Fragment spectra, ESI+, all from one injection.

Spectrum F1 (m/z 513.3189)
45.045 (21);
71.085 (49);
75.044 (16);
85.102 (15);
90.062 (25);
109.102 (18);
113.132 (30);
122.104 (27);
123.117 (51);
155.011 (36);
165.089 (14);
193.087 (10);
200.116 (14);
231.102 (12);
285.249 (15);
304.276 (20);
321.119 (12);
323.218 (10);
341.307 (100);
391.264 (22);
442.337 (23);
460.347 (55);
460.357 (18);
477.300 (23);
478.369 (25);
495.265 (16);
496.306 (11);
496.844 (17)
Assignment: Tentative composition C24H50O9P+.

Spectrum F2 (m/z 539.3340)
55.054 (8) C4H7+;
57.070 (4) C4H9+;
71.049 (23) C4H7O+;
85.100 (9);
94.040 (5);
145.086 (100) C7H13O3+;
148.119 (5);
153.090 (4);
155.009 (11);
177.053 (4) C8H10NaO3+;
229.051 (5);
281.077 (16);
307.210 (5);
451.285 (5) C29H39O4+ loss of C2H9NaO2;
503.383 (5);
504.341 (5);
521.322 (25)
Assignment: Tentative composition C31H48NaO6+. (p = 0.53).

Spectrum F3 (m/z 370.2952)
43.054 (15) C3H7+;
45.033 (55) C2H5O+;
57.069 (11) C4H9+;
71.085 (38) C5H11+;
77.038 (7) C6H5+;
85.101 (8) C6H13+;
89.060 (26);
91.054 (5) C7H7+;
93.070 (7) C7H9+;
121.065 (35) C8H9O+;
133.086 (11);
165.091 (19) C10H13O2+;
227.128 (100) C12H19O4+;
353.268 (5) C21H37O4+ loss of NH3;
370.296 (5) C21H40NO4+ (precursor)
Assignment: [M+NH4]+ of C21H36O4; a weak lead is CCCCCCC(C)(C)c1ccc(OCCOCCOCCO)cc1 or something close to it. (p = 0.51).
Structure candidates for C21H36O4 [M+NH4]+, most likely first: 43% CCCCCCC(C)(C)c1ccc(OCCOCCOCCO)cc1 | 3% 2-[2-[2-(4-nonylphenoxy)ethoxy]ethoxy]ethanol, CCCCCCCCCc1ccc(OCCOCCOCCO)cc1 | 54% none of these

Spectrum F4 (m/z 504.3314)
70.066 (20) C4H8N+;
95.085 (24) C7H11+;
97.101 (13) C7H13+;
109.100 (20) C8H13+;
123.080 (10) C8H11O+;
137.059 (17) C8H9O2+;
157.100 (8) C12H13+;
181.084 (11);
197.081 (100) C10H13O4+;
207.101 (10) C12H15O3+;
209.153 (10) C13H21O2+;
215.179 (16) C16H23+;
223.096 (9) C12H15O4+;
223.169 (8) C14H23O2+;
231.152 (8);
237.112 (32) C13H17O4+;
251.127 (15);
259.169 (9) C17H23O2+;
259.202 (13);
261.110 (8);
263.126 (10);
263.130 (13) C18H17NO+•;
273.219 (9);
291.231 (11);
451.278 (11);
469.298 (17);
469.306 (8);
487.304 (56)
Assignment: Tentative composition C29H46NO6+. (p = 0.80).

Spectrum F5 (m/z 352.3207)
45.033 (10) C2H5O+;
55.018 (17) C3H3O+;
57.070 (16) C4H9+;
67.054 (31) C5H7+;
71.085 (12) C5H11+;
79.053 (15) C6H7+;
81.070 (24) C6H9+;
81.071 (12);
83.086 (48) C6H11+;
95.049 (8) C6H7O+;
95.086 (71) C7H11+;
97.065 (19) C6H9O+;
97.101 (11) C7H13+;
105.069 (9) C8H9+;
109.101 (11) C8H13+;
123.118 (21);
131.088 (8);
133.100 (9);
135.118 (7) C10H15+;
137.132 (13) C10H17+;
145.103 (11);
167.144 (21) C11H19O+;
179.180 (17) C13H23+;
205.197 (14);
307.299 (29) C21H39O+ loss of CH3NO;
317.287 (15);
335.294 (96);
352.322 (100) C22H42NO2+ (precursor)
Assignment: Ion formula C22H42NO2+; adduct and structure open. (p = 0.96).

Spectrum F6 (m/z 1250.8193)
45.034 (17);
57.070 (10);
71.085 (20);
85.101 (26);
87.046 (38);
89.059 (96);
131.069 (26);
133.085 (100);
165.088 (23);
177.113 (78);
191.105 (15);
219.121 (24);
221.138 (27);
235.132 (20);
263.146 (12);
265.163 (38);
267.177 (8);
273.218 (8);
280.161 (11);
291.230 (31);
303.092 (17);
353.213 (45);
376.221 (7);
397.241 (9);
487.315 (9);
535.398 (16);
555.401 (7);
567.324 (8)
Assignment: Low-mass fragments fit 57.070 C4H9+, 45.034 C2H5O+.

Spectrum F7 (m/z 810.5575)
43.055 (2) C3H7+;
45.033 (19) C2H5O+;
71.085 (5) C5H11+;
85.101 (1) C6H13+;
87.044 (7) C4H7O2+;
89.060 (28) C4H9O2+;
117.090 (2) C6H13O2+;
121.065 (5) C8H9O+;
131.070 (2) C6H11O3+;
133.086 (19) C6H13O3+;
135.079 (2);
147.082 (2);
165.090 (4) C10H13O2+;
177.112 (3) C8H17O4+;
184.073 (2);
191.107 (2) C12H15O2+;
219.127 (2);
221.139 (2) C10H21O5+;
235.135 (2);
247.205 (5) C17H27O+;
273.218 (2);
291.233 (6);
379.285 (1) C23H39O4+;
439.263 (1) C31H35O2+;
775.053 (1);
793.530 (8) C41H77O14+ loss of NH3;
802.020 (1);
810.558 (100) C41H80NO14+ (precursor)
Assignment: Ion C41H80NO14+, likely [M+NH4]+ of C41H76O14; structure open. Likely class: Phenol ethers. (p = 0.74).
Structure candidates for C41H76O14 [M+NH4]+, most likely first: 39% CCCCCCCCCc1ccc(OCCOCCOCCOCCOCCOCCOCCOCCOCCOCCOCCOCCOCCO)cc1 | 61% none of these

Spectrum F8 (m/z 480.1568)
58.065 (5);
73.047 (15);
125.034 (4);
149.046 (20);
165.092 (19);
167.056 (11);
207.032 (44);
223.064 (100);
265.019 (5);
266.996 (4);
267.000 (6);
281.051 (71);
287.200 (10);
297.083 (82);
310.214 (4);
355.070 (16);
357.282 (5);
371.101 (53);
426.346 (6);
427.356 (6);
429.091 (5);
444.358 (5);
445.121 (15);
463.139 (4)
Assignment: Mass differences fit H2O + NH3 to 445.121. Low-mass fragments fit 167.056 C6H7N4O2+, 149.046 C6H5N4O+.

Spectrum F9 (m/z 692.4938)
45.034 (25) C2H5O+;
57.070 (10) C4H9+;
69.069 (3);
71.085 (11) C5H11+;
85.101 (5) C6H13+;
87.045 (5) C4H7O2+;
89.060 (44) C4H9O2+;
109.101 (3) C8H13+;
131.070 (2) C6H11O3+;
133.086 (14) C6H13O3+;
163.110 (2);
177.115 (3);
261.223 (7);
282.282 (3);
305.247 (11) C20H33O2+;
309.192 (3);
349.274 (3) C22H37O3+;
353.214 (2);
620.862 (2);
639.069 (2);
640.067 (2);
675.468 (13) C36H67O11+ loss of NH3;
692.493 (100) C36H70NO11+ (precursor)
Assignment: Ion C36H70NO11+, likely [M+NH4]+ of C36H66O11; structure open. (p = 0.84).
Structure candidates for C36H66O11 [M+NH4]+, most likely first: 14% CCCCCCCCCCc1ccc(OCCOCCOCCOCCOCCOCCOCCOCCOCCOCCO)cc1 (in silico) | 13% CCCCCc1ccc(OCCOCCOCCOCCOCCOCCOCCOCCOCCOCCO)c(CCCCC)c1 | 5% CCCCCCCCCCc1ccccc1OCCOCCOCCOCCOCCOCCOCCOCCOCCOCCO | 68% none of these

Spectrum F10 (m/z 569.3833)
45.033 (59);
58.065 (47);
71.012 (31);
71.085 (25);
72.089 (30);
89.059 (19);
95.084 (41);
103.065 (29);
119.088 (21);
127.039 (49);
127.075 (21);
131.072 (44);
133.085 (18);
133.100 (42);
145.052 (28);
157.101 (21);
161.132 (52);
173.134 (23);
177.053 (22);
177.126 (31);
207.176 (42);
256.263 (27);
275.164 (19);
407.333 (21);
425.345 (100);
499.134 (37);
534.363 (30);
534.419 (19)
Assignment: Low-mass fragments fit 161.132 C12H17+, 127.039 C6H7O3+, 58.065 C3H8N+.

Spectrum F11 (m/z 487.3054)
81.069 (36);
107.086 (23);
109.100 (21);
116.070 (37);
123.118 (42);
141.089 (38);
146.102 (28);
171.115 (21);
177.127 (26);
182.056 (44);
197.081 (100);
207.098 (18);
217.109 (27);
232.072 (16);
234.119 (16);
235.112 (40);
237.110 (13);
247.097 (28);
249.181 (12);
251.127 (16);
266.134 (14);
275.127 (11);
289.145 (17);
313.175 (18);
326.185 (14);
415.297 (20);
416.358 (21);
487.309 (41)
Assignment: Ion formula C29H43O6+; adduct and structure open.

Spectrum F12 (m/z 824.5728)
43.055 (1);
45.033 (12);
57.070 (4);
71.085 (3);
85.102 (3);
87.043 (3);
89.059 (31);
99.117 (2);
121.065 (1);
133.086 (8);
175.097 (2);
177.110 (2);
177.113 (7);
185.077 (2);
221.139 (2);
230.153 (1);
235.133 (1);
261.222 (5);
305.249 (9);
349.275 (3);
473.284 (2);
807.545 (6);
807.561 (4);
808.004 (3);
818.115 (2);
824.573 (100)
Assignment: Low-mass fragments fit 133.086 C6H13O3+, 89.059 C4H9O2+, 85.102 C6H13+, 71.085 C5H11+, 57.070 C4H9+, 45.033 C2H5O+. Possible markers: 133.086 (polyethylene glycol unit), 89.059 (polyethylene glycol unit).

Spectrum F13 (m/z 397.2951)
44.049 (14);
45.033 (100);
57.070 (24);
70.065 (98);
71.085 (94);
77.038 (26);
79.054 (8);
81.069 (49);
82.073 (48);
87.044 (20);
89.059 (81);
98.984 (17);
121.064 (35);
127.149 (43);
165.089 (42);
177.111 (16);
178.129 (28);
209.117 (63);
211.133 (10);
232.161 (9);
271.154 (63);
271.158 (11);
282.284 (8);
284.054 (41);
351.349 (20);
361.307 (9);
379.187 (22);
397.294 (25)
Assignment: Low-mass fragments fit 87.044 C4H7O2+, 79.054 C6H7+, 77.038 C6H5+, 70.065 C4H8N+, 57.070 C4H9+, 44.049 C2H6N+. Possible markers: 70.065 (proline immonium).

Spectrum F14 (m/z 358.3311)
41.038 (19) C3H5+;
43.018 (59) C2H3O+;
57.034 (43) C3H5O+;
67.054 (47) C5H7+;
69.070 (59) C5H9+;
71.085 (46) C5H11+;
75.043 (57) C3H7O2+;
75.045 (49) C3H7O2+;
81.070 (57) C6H9+;
95.086 (100) C7H11+;
97.102 (69) C7H13+;
102.130 (15);
103.040 (37) C4H7O3+;
111.118 (20);
117.069 (23) C9H9+;
195.208 (12);
249.257 (30) C18H33+;
267.267 (15);
277.185 (20);
305.251 (23)
Assignment: Tentative composition C21H44NO3+. (p = 0.88).

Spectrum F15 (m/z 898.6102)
45.034 (19) C2H5O+;
57.071 (3);
71.086 (2) C5H11+;
73.029 (2);
85.102 (7) C6H13+;
87.044 (15) C4H7O2+;
89.060 (19) C4H9O2+;
117.090 (3) C6H13O2+;
129.069 (3) C10H9+;
131.070 (2) C6H11O3+;
133.087 (14) C6H13O3+;
165.090 (2);
175.097 (2) C8H15O4+;
177.114 (6) C11H15NO+•;
209.116 (2);
219.125 (3) C13H17NO2+•;
221.140 (3);
247.205 (2) C17H27O+;
255.158 (3);
259.207 (2) C18H27O+;
273.221 (3) C19H29O+;
289.219 (2);
291.234 (7);
317.251 (2);
431.249 (2) C18H39O11+;
443.283 (2);
881.586 (4) C45H85O16+ loss of NH3;
898.609 (100) C45H88NO16+ (precursor)
Assignment: Tentative composition C45H88NO16+. (p = 0.62).

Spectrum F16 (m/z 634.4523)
45.033 (29) C2H5O+;
57.070 (9) C4H9+ (piece *CCCC);
71.085 (13) C5H11+ (piece *CCCCC);
73.029 (4) C3H5O2+;
85.102 (8) C6H13+ (piece *CCCCCC);
89.060 (65) C4H9O2+ (piece *CCOCCO);
107.047 (4);
121.064 (6) C8H9O+;
132.048 (6);
133.086 (19) C6H13O3+ (piece *CCOCCOCCO);
147.080 (8) C10H11O+;
149.098 (3);
177.114 (4);
193.122 (7) C12H17O2+;
221.136 (5);
224.066 (4);
247.206 (10) C17H27O+ (piece *CCOc1ccc(CCCCCCCCC)cc1);
265.165 (3) C12H25O6+ (piece *CCOCCOCCOCCOCCOCCO);
291.232 (7) C19H31O2+ (piece *CCOCCOc1ccc(CCCCCCCCC)cc1);
305.243 (3);
309.198 (5);
335.254 (4);
377.058 (4);
423.361 (7) C30H47O+;
479.385 (3);
617.424 (29) C33H61O10+ loss of NH3;
625.423 (7);
634.450 (100) C33H64NO10+ (precursor)
Assignment: [M+NH4]+ of C33H60O10, probably Nonoxynol-9, CCCCCCCCCc1ccc(OCCOCCOCCOCCOCCOCCOCCOCCOCCO)cc1. (p = 0.80).
Structure candidates for C33H60O10 [M+NH4]+, most likely first: 80% Nonoxynol-9, CCCCCCCCCc1ccc(OCCOCCOCCOCCOCCOCCOCCOCCOCCO)cc1 | 4% CCC(C)CC(C)(CC)c1ccc(OCCOCCOCCOCCOCCOCCOCCOCCOCCO)cc1 | 4% CCCCCCCCCc1ccccc1OCCOCCOCCOCCOCCOCCOCCOCCOCCO | 3% CCCCCCC(C)(C)c1ccc(OCCOCCOCCOCCOCCOCCOCCOCCOCCO)cc1 | 9% none of these

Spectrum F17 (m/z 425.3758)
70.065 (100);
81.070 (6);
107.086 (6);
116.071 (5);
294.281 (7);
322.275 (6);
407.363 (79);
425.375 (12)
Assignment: Low-mass fragments fit 107.086 C8H11+, 81.070 C6H9+, 70.065 C4H8N+. Possible markers: 70.065 (proline immonium).

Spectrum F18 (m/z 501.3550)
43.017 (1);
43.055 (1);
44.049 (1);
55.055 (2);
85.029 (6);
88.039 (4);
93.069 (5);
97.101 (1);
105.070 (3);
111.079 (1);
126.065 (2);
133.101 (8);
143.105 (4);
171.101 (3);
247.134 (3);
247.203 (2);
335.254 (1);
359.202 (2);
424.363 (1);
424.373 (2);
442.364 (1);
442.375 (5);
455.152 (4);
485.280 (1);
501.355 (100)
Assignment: Low-mass fragments fit 171.101 C9H15O3+, 133.101 C10H13+, 105.070 C8H9+, 97.101 C7H13+, 44.049 C2H6N+.

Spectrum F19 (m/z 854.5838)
43.054 (2) C3H7+;
45.033 (14) C2H5O+;
45.034 (2) C2H5O+;
57.069 (2) C4H9+;
71.085 (10) C5H11+;
85.101 (4) C6H13+;
87.044 (7) C4H7O2+;
89.060 (26) C4H9O2+;
121.066 (3) C8H9O+;
131.070 (4) C6H11O3+;
133.065 (2) C9H9O+;
133.086 (26) C6H13O3+;
147.081 (2) C10H11O+;
175.094 (2);
175.096 (2) C8H15O4+;
177.111 (3);
177.113 (6) C8H17O4+;
191.107 (2) C12H15O2+;
219.121 (3);
235.132 (3) C14H19O3+;
247.206 (4) C17H27O+;
291.232 (7) C19H31O2+;
335.258 (2) C21H35O3+;
467.333 (1);
577.510 (3);
577.519 (7) C37H69O4+;
837.559 (4) C43H81O15+ loss of NH3;
854.583 (100) C43H84NO15+ (precursor)
Assignment: [M+NH4]+ of C43H80O15; a weak lead is CCCCCCCCCc1ccc(OCCOCCOCCOCCOCCOCCOCCOCCOCCOCCOCCOCCOCCOCCO)cc1 or something close to it. (p = 0.52).
Structure candidates for C43H80O15 [M+NH4]+, most likely first: 33% CCCCCCCCCc1ccc(OCCOCCOCCOCCOCCOCCOCCOCCOCCOCCOCCOCCOCCOCCO)cc1 | 6% CCC(C)CCC(CC)c1ccc(OCCOCCOCCOCCOCCOCCOCCOCCOCCOCCOCCOCCOCCOCCO)cc1 | 4% CCCCCCC(C)(C)c1ccc(OCCOCCOCCOCCOCCOCCOCCOCCOCCOCCOCCOCCOCCOCCO)cc1 | 57% none of these
